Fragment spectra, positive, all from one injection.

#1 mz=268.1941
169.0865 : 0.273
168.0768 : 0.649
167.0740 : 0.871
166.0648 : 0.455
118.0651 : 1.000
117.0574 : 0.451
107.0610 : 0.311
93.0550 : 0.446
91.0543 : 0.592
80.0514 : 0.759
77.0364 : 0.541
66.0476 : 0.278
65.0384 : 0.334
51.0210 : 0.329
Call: Formula: undetermined. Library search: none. RT 1.9 min.

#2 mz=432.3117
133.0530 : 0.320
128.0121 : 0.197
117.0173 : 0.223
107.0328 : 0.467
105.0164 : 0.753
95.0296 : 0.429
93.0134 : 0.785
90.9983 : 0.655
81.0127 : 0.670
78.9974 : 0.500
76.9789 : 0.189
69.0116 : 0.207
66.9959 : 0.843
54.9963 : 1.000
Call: Best ion formula, uncertain: C26H42NO4+. This scan alone may not settle the call. Much of the strong signal is not assigned to this ion. RT 1.9 min.

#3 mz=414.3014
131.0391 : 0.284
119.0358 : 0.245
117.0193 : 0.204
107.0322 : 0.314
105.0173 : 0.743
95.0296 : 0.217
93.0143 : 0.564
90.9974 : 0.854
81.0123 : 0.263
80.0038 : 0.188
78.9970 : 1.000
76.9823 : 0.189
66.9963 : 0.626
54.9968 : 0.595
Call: Best ion formula, uncertain: C26H40NO3+. This scan alone may not settle the call. Much of the strong signal is not assigned to this ion. RT 1.9 min.

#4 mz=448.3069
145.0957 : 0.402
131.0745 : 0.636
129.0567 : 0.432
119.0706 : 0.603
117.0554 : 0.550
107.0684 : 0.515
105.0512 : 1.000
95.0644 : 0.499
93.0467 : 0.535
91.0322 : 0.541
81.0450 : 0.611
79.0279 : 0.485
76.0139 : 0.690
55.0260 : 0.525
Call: Best ion formula, uncertain: C26H42NO5+. This scan alone may not settle the call. Much of the strong signal is not assigned to this ion. RT 1.9 min.

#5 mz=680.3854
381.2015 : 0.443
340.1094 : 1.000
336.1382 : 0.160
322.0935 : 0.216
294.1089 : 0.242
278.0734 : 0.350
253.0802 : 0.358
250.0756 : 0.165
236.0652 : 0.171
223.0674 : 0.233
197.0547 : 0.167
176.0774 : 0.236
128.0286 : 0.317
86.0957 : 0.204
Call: By mass alone: 86.0957 C5H12N+. Formula: undetermined. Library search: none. RT 2.0 min.

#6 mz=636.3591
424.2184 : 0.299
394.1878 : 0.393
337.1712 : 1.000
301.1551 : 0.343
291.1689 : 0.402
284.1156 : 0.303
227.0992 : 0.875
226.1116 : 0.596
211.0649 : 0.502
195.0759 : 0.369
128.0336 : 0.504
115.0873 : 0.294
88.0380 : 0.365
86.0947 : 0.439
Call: By mass alone: 115.0873 C5H11N2O+, 88.0380 C3H6NO2+, 86.0947 C5H12N+. Formula: undetermined. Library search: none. RT 2.0 min.

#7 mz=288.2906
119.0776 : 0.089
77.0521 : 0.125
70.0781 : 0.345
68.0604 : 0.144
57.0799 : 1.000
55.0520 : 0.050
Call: Best ion formula, uncertain: C17H38NO2+. This scan alone may not settle the call. Much of the strong signal is not assigned to this ion. RT 2.0 min.

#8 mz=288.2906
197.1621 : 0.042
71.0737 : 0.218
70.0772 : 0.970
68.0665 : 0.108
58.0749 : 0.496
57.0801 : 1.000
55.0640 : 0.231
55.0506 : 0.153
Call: Best ion formula, uncertain: C17H38NO2+. This scan alone may not settle the call. Much of the strong signal is not assigned to this ion. RT 2.0 min.

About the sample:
Organism: Antarctic bacteria
Acquired on: Agilent QTOF
Project: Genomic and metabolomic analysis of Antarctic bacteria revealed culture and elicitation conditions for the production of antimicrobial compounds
